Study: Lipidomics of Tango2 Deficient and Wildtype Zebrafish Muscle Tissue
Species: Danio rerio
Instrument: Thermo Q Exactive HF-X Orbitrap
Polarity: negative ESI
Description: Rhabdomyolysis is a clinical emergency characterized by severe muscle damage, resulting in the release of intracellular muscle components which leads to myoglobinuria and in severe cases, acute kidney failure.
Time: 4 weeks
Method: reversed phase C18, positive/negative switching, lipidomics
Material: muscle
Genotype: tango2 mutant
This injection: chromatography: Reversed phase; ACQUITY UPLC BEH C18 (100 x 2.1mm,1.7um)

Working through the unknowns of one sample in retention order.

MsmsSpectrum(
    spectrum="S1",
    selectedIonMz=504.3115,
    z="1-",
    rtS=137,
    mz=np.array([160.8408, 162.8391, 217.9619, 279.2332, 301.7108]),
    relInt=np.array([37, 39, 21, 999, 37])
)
Ion formula probably C25H47NO7P-. Another ion of the same compound would help confirm this.
Peaks: 279.2332 = C18H31O2-

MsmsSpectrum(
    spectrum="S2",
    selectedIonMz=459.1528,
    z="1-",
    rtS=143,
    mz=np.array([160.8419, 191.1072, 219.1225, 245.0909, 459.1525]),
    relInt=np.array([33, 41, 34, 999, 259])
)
Candidate ion formulas, none certain: C21H23N4O8-, score 0.45. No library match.

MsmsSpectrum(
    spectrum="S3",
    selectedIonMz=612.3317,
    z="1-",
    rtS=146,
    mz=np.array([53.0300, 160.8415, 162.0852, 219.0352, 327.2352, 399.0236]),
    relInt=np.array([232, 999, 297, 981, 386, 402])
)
Ion formula probably C31H51NO9P-. A better scan would help confirm this.

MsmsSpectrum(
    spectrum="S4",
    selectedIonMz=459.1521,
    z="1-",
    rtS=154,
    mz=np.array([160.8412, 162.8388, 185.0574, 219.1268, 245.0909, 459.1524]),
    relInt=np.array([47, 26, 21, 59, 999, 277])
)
Candidate ion formulas, none certain: C21H23N4O8-, score 0.20. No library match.

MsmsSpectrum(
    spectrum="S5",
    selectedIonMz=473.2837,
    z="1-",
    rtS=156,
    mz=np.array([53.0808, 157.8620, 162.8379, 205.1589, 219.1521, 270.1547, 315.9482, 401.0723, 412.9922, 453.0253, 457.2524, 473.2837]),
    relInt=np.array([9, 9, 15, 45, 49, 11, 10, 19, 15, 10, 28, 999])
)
Ion formula probably C28H42O4P-. A better scan would help confirm this.

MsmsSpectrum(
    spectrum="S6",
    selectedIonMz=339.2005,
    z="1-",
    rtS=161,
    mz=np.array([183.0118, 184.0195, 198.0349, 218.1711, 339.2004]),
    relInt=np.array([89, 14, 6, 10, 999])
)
Likely formula C19H32O3S ([M-H]-, ion C19H31O3S-).

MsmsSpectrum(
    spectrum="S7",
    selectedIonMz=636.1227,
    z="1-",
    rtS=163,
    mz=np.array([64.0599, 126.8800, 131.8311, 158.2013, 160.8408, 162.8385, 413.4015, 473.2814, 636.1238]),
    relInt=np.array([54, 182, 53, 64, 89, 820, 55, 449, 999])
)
Reads as inorganic or metal-containing ion.

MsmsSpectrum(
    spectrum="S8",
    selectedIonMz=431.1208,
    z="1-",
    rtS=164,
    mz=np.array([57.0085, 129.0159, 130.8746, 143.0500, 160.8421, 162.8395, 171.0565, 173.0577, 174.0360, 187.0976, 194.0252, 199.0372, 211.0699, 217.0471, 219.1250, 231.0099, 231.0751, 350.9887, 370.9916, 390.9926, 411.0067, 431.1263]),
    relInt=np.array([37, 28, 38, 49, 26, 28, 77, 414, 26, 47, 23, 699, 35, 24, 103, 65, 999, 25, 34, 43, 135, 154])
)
Fragments with one fitting formula: 173.0577 C6H9N2O4-. Candidate ion formulas, none certain: C19H19N4O8-, score 0.21. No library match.

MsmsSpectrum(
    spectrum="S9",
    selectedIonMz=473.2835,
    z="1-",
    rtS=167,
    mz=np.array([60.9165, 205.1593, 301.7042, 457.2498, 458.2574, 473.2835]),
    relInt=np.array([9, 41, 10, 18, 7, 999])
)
Ion formula probably C28H42O4P-. A better scan would help confirm this.

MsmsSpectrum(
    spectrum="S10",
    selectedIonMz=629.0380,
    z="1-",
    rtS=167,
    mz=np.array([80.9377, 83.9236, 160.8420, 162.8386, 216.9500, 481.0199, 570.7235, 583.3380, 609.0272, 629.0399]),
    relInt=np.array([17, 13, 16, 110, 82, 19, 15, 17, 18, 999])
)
Reads as inorganic or metal-containing ion.

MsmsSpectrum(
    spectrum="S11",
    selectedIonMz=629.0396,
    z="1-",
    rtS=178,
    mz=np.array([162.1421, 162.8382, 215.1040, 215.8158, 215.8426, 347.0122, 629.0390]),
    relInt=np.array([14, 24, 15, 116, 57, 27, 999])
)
Reads as inorganic or metal-containing ion.

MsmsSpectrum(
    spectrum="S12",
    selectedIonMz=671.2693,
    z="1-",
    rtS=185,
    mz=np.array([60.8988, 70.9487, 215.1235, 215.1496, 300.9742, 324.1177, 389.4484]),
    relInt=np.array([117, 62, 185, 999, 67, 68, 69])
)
Candidate ion formulas, none certain: C22H47N4O17S-, score 0.25. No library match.

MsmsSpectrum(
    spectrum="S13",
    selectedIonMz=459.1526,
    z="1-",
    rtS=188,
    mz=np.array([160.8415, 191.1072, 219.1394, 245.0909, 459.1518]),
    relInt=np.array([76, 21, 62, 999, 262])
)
Candidate ion formulas, none certain: C21H23N4O8-, score 0.50. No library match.

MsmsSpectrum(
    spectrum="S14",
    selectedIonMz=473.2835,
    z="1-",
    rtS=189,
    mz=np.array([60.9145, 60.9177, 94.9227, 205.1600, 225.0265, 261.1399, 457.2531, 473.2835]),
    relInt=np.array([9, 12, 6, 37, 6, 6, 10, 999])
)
Ion formula probably C28H42O4P-. A better scan would help confirm this.
Peaks: 473.2835 = C28H42O4P- precursor; 457.2531 = C27H38O4P- loss of CH4; 205.1600 = C14H21O-
Candidates for C28H43O4P [M-H]-, with the chance of each: CC(C)(C)CC(C)(C)c1ccc(OP(=O)(O)Oc2ccc(C(C)(C)CC(C)(C)C)cc2)cc1 28%; bis(2,4-ditert-butylphenyl) hydrogen phosphate, CC(C)(C)c1ccc(OP(=O)(O)Oc2ccc(C(C)(C)C)cc2C(C)(C)C)c(C(C)(C)C)c1 6%; bis(4-octylphenyl) hydrogen phosphate, CCCCCCCCc1ccc(OP(=O)(O)Oc2ccc(CCCCCCCC)cc2)cc1 5%; bis(2,3-dibutylphenyl) hydrogen phosphate, CCCCc1cccc(OP(=O)(O)Oc2cccc(CCCC)c2CCCC)c1CCCC 4%; bis(2,6-dibutylphenyl) hydrogen phosphate, CCCCc1cccc(CCCC)c1OP(=O)(O)Oc1c(CCCC)cccc1CCCC 3%; none of these 54%

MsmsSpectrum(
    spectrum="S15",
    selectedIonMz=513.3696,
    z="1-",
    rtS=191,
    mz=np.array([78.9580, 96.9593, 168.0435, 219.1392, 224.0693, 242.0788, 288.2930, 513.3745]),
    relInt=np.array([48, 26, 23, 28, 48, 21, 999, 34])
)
Candidate ion formulas, none certain: C24H54N2O7P-, score 0.08. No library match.

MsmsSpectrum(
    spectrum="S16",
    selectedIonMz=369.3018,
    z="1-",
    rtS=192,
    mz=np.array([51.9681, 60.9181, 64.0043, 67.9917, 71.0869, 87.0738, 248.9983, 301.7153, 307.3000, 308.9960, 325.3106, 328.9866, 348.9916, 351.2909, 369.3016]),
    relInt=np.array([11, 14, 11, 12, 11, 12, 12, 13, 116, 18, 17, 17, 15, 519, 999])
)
Precursor loses H2O to 351.2909. Candidate ion formulas, none certain: C22H41O4-, score 0.96. If right, neutral C22H42O4, [M-H]-. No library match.

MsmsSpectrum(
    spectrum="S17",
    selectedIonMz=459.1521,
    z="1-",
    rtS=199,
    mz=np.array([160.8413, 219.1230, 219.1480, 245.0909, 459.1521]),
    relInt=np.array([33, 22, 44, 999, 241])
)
Candidate ion formulas, none certain: C21H23N4O8-, score 0.12. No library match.

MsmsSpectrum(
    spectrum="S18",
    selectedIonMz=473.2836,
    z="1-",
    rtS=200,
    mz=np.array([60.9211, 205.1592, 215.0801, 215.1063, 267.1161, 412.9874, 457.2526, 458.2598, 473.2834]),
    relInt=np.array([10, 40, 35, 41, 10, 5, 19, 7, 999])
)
Ion formula probably C28H42O4P-. A better scan would help confirm this.

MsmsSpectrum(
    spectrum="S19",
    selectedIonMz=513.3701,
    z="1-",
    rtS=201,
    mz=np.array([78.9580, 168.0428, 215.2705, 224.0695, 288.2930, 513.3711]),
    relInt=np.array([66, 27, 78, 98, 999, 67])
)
Candidate ion formulas, none certain: C24H54N2O7P-, score 0.09. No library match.
